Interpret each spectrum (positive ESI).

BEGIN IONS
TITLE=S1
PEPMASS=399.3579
296.295 999 C19H38NO+ loss of C4H9NO2
297.298 156
399.361 172 C23H47N2O3+ precursor
END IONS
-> Likely pendecamaine, CCCCCCCCCCCCCCCC(=O)NCCC[N+](C)(C)CC(=O)[O-] or a close isomer (C23H46N2O3, [M+H]+). (p = 0.80). Retention time: 351 s.
Chance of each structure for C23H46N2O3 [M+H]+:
  pendecamaine, CCCCCCCCCCCCCCCC(=O)NCCC[N+](C)(C)CC(=O)[O-] 80%
  none of these 20%

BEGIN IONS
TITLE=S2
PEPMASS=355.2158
83.087 43
89.059 98 C4H9O2+
107.070 999 C4H11O3+
109.098 58
124.991 59 C2H5O4S+
185.028 63
187.025 202
245.229 183
263.240 157
264.242 43
275.260 109 C16H35O3+ loss of SO3
296.297 73
331.293 48
337.277 49
338.269 49
355.213 51 C16H35O6S+ precursor
END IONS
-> Likely 2-(2-dodecoxyethoxy)ethyl hydrogen sulfate, CCCCCCCCCCCCOCCOCCOS(=O)(=O)O or a close isomer (C16H34O6S, [M+H]+). This scan alone may not settle the call. (p = 0.71). Retention time: 352 s.
Chance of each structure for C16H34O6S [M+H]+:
  2-(2-dodecoxyethoxy)ethyl hydrogen sulfate, CCCCCCCCCCCCOCCOCCOS(=O)(=O)O 71%
  none of these 29%

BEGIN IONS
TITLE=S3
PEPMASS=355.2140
89.060 40 C4H9O2+
107.070 999 C4H11O3+
187.026 133 C4H11O6S+ loss of C12H24
275.258 207 C16H35O3+ loss of SO3
END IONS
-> Likely 2-(2-dodecoxyethoxy)ethyl hydrogen sulfate, CCCCCCCCCCCCOCCOCCOS(=O)(=O)O or a close isomer (C16H34O6S, [M+H]+). Likely class: Organic sulfuric acids and derivatives. (p = 0.75). Retention time: 354 s.
Chance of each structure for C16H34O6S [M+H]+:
  2-(2-dodecoxyethoxy)ethyl hydrogen sulfate, CCCCCCCCCCCCOCCOCCOS(=O)(=O)O 75%
  none of these 25%

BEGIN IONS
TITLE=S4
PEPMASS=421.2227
341.266 999 C18H38NaO4+ loss of SO3
342.269 130
421.224 125 C18H38NaO7S+ precursor
END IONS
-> Likely 2-[2-(2-dodecoxyethoxy)ethoxy]ethyl hydrogen sulfate, CCCCCCCCCCCCOCCOCCOCCOS(=O)(=O)O or a close isomer (C18H38O7S, [M+Na]+). (p = 0.72). Retention time: 358 s.
Chance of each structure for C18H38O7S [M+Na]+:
  2-[2-(2-dodecoxyethoxy)ethoxy]ethyl hydrogen sulfate, CCCCCCCCCCCCOCCOCCOCCOS(=O)(=O)O 72%
  none of these 28%

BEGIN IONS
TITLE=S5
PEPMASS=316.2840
88.074 171 C4H10NO+
97.099 43
106.086 635 C4H12NO2+
107.091 60
118.087 33 C5H12NO2+ loss of C13H26O
196.135 26
223.068 29
255.236 172
256.245 35
314.241 59
316.283 999 C18H38NO3+ precursor
END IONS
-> Likely formula C18H37NO3 ([M+H]+, ion C18H38NO3+). This scan alone may not settle the call. (p = 0.86). Retention time: 358 s.
Chance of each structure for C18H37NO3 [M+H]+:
  N,N-bis(2-hydroxyethyl)tetradecanamide, CCCCCCCCCCCCCC(=O)N(CCO)CCO 28%
  none of these 72%

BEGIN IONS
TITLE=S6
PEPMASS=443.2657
89.058 40 C4H9O2+
195.120 152 C12H19S+
363.311 999 C20H43O5+ loss of SO3
364.312 294
365.318 54
424.334 67
END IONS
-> [M+H]+ of C20H42O8S; a weak lead is CCCCCCCCCCCCOCCOCCOCCOCCOS(=O)(=O)O or something close to it. This scan alone may not settle the call. (p = 0.53). Retention time: 359 s.
Chance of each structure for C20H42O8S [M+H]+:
  CCCCCCCCCCCCOCCOCCOCCOCCOS(=O)(=O)O 53%
  none of these 47%

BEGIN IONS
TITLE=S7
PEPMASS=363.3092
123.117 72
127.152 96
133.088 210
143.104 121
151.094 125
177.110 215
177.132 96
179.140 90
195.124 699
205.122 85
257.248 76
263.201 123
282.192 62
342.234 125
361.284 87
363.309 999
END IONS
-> Ion formula C20H43O5+; adduct and structure open. Retention time: 360 s.

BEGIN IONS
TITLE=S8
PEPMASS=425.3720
322.310 999 C21H40NO+ loss of C4H9NO2
323.312 227
425.373 172 C25H49N2O3+ precursor
END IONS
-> [M+H]+ of C25H48N2O3; a weak lead is CCCCCCCCC=CCCCCCCCC(=O)NCCC[N+](C)(C)CC(=O)[O-] or something close to it. (p = 0.68). Retention time: 360 s.
Chance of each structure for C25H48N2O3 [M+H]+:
  CCCCCCCCC=CCCCCCCCC(=O)NCCC[N+](C)(C)CC(=O)[O-] 68%
  none of these 32%

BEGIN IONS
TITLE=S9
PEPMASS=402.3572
283.263 999 C18H35O2+ loss of C5H13NO2
284.269 151
285.270 46
402.357 825 C23H48NO4+ precursor
END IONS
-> [M]+ of C23H48NO4; a weak lead is 2-hexadecanoyloxyethyl-bis(2-hydroxyethyl)-methylazanium, CCCCCCCCCCCCCCCC(=O)OCC[N+](C)(CCO)CCO or something close to it. (p = 0.70). Retention time: 361 s.
Chance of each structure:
  2-hexadecanoyloxyethyl-bis(2-hydroxyethyl)-methylazanium, CCCCCCCCCCCCCCCC(=O)OCC[N+](C)(CCO)CCO as [M]+ 70%
  2-[2-[2-(methylamino)ethoxy]ethoxy]ethyl hexadecanoate, CCCCCCCCCCCCCCCC(=O)OCCOCCOCCNC as [M+H]+ 3%
  none of these 27%

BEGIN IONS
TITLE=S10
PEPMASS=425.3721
322.310 999 C21H40NO+ loss of C4H9NO2
323.312 204
425.375 209 C25H49N2O3+ precursor
END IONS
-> [M+H]+ of C25H48N2O3; a weak lead is CCCCCCCCC=CCCCCCCCC(=O)NCCC[N+](C)(C)CC(=O)[O-] or something close to it. (p = 0.68). Retention time: 362 s.
Chance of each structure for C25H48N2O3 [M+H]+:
  CCCCCCCCC=CCCCCCCCC(=O)NCCC[N+](C)(C)CC(=O)[O-] 68%
  none of these 32%

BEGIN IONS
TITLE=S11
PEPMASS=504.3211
109.097 44
112.123 54
133.086 177 C6H13O3+
151.129 42
175.135 57
195.122 47 C8H19O5+
225.158 54
238.142 47
242.065 44
257.251 54
363.308 228 C20H43O5+ loss of C2H7NO4S
395.250 49
407.335 999 C22H47O6+ loss of H3NO3S
408.345 106
410.355 61
424.366 448
425.369 153
502.371 47
END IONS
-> [M+NH4]+ of C22H46O9S; a weak lead is C12-alkyl-5-ethoxy-sulfate, CCCCCCCCCCCCOCCOCCOCCOCCOCCOS(=O)(=O)O or something close to it. (p = 0.57). Retention time: 363 s.
Chance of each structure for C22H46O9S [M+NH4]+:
  C12-alkyl-5-ethoxy-sulfate, CCCCCCCCCCCCOCCOCCOCCOCCOCCOS(=O)(=O)O 57%
  none of these 43%

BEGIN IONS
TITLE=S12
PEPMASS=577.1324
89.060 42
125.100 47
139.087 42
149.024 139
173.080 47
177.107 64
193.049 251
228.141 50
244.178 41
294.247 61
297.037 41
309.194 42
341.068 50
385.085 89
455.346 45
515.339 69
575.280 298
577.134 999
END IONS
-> Ion formula probably C30H25O12+. Retention time: 366 s.

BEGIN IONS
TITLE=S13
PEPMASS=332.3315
91.055 40 C7H7+
92.057 10
135.120 27
223.107 8
240.268 182 C16H34N+ loss of C7H8
241.268 35
242.277 10
295.237 9
298.266 8
313.290 16
315.240 22
325.180 9
330.349 11
332.331 999 C23H42N+ precursor
END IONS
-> Likely Benzyl-dimethyl-tetradecylammonium, CCCCCCCCCCCCCC[N+](C)(C)Cc1ccccc1 or a close isomer (C23H42N, [M]+). This scan alone may not settle the call. (p = 0.87). Retention time: 369 s.
Chance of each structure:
  Benzyl-dimethyl-tetradecylammonium, CCCCCCCCCCCCCC[N+](C)(C)Cc1ccccc1 as [M]+ 35%
  Piptamine(antibiotic), CCCCCCCCCCCCCCCN(C)Cc1ccccc1 as [M+H]+ 5%
  N-benzylhexadecan-1-amine, CCCCCCCCCCCCCCCCNCc1ccccc1 as [M+H]+ 3%
  none of these 57%

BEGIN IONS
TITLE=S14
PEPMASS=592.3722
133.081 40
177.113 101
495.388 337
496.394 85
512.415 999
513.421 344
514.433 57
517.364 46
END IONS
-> Ion formula probably C26H58NO11S+. Another ion of the same compound would help confirm this. Retention time: 371 s.

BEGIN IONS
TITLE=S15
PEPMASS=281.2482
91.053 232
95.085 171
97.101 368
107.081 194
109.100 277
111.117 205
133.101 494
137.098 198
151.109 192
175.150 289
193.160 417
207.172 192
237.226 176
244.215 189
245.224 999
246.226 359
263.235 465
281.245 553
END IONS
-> Ion formula C18H33O2+; adduct and structure open. Retention time: 372 s.

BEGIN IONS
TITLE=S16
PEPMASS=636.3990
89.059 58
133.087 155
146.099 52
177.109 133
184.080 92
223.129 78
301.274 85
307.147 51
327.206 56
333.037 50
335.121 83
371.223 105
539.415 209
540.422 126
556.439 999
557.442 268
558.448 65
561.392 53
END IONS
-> Likely formula C28H58O12S ([M+NH4]+, ion C28H62NO12S+). Retention time: 373 s.

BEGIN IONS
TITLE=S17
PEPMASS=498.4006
89.061 126
109.100 42 C8H13+
133.086 79 C6H13O3+
177.111 183 C8H17O4+
195.121 60 C8H19O5+
221.140 64
287.258 46
327.199 249 C14H31O8+ loss of C11H25N
328.204 79
437.350 64 C23H49O7+ loss of C2H7NO
481.375 999 C25H53O8+ loss of NH3
482.374 215
483.381 64
498.402 988 C25H56NO8+ precursor
END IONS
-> Likely formula C25H52O8 ([M+NH4]+, ion C25H56NO8+). (p = 0.86). Retention time: 376 s.
Chance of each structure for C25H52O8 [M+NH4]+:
  CCCCCCCCCCCOCCOCCOCCOCCOCCOCCOCCO 50%
  none of these 50%

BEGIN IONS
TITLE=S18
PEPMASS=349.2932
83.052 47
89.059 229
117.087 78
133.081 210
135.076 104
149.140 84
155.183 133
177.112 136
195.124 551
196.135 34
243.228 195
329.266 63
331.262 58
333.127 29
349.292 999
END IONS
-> Ion formula probably C19H41O5+. This scan alone may not settle the call. Retention time: 377 s.

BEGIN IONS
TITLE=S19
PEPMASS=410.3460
111.116 133 C8H15+
127.071 111
127.114 144
133.091 300
151.097 121 C6H15O4+
155.179 106 C11H23+
174.979 104
177.103 110
239.150 465 C10H23O6+ loss of C11H25N
243.235 108
244.241 102
300.194 94
306.212 121
349.294 113 C19H41O5+ loss of C2H7NO
393.321 999 C21H45O6+ loss of NH3
394.319 544
408.306 163
410.344 369 C21H48NO6+ precursor
END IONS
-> Likely formula C21H44O6 ([M+NH4]+, ion C21H48NO6+). This scan alone may not settle the call. (p = 0.90). Retention time: 378 s.
Chance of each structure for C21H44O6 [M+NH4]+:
  2-[2-[2-[2-(2-undecoxyethoxy)ethoxy]ethoxy]ethoxy]ethanol, CCCCCCCCCCCOCCOCCOCCOCCOCCO 41%
  CC(C)CCCCCCCCOCCOCCOCCOCCOCCO 8%
  CCC(C)CCCCCCCOCCOCCOCCOCCOCCO 6%
  CCCCCCCC(C)CCOCCOCCOCCOCCOCCO 3%
  none of these 42%

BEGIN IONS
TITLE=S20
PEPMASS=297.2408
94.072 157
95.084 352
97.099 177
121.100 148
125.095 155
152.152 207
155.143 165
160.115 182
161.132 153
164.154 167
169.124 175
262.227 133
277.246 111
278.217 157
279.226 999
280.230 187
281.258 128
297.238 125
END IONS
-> Ion formula C18H33O3+; adduct and structure open. This scan alone may not settle the call. Some main peaks are unassigned, so the spectrum may be mixed. Retention time: 379 s.

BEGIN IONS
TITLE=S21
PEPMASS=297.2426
95.085 57 C7H11+
109.102 58 C8H13+ loss of C10H20O3
141.129 54
183.137 999 C11H19O2+ loss of C7H14O
184.141 173
243.205 50
251.236 449 C17H31O+ loss of CH2O2
252.240 80
261.218 69
279.231 322 C18H31O2+ loss of H2O
280.235 69
297.245 113 C18H33O3+ precursor
END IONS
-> Likely formula C18H32O3 ([M+H]+, ion C18H33O3+). This scan alone may not settle the call. (p = 0.74). Retention time: 383 s.

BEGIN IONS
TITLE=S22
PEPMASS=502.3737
121.064 109 C8H9O+
133.085 169
163.109 50
165.090 102 C10H13O2+
177.112 139
209.114 46
247.206 231 C17H27O+
248.203 45
291.231 264
315.177 57
335.254 86
359.207 331 C18H31O7+ loss of C9H21N
360.210 90
441.326 46
485.347 999 C27H49O7+ loss of NH3
486.349 289
488.352 43
502.373 963 C27H52NO7+ precursor
END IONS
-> Likely formula C27H48O7 ([M+NH4]+, ion C27H52NO7+). (p = 0.82). Retention time: 386 s.
Chance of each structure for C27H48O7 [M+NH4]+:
  CCCCCCC(C)(C)c1ccc(OCCOCCOCCOCCOCCOCCO)cc1 50%
  none of these 50%

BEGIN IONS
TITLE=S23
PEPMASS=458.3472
121.064 94 C8H9O+
133.086 62
165.089 163
209.114 111
247.206 90 C17H27O+
269.179 99
271.158 75
271.192 68 C15H27O4+ loss of C10H21NO2
292.236 81
315.184 432
316.181 68
377.330 231 C24H43NO2+•
378.339 65 C24H44NO2+ loss of CH4O4
395.182 71
441.319 999 C25H45O6+ loss of NH3
442.325 446
443.315 68
458.351 253 C25H48NO6+ precursor
END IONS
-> Ion formula C25H48NO6+; adduct and structure open. This scan alone may not settle the call. (p = 0.96). Retention time: 387 s.

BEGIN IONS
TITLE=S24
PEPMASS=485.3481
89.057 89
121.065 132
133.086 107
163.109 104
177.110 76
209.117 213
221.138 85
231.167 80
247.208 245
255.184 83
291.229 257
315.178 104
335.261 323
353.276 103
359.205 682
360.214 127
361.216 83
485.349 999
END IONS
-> Ion formula probably C27H49O7+. Retention time: 387 s.

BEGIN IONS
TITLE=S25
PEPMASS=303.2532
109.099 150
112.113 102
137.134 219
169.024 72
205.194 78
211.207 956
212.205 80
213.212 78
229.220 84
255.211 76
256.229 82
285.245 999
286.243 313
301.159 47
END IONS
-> Ion formula C17H35O4+; adduct and structure open. This scan alone may not settle the call. Retention time: 390 s.

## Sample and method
Organism: Homo sapiens
Mass spectrometer: maXis
Preparation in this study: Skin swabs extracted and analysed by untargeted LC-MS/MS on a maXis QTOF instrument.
Study design: Skin swabs from people with psoriasis and healthy volunteers were sampled at several body sites (leg, arm, back, hand) to map skin molecules. The design compares psoriasis with healthy skin and includes swab blanks, buffer blanks and QC mixes.
Sample: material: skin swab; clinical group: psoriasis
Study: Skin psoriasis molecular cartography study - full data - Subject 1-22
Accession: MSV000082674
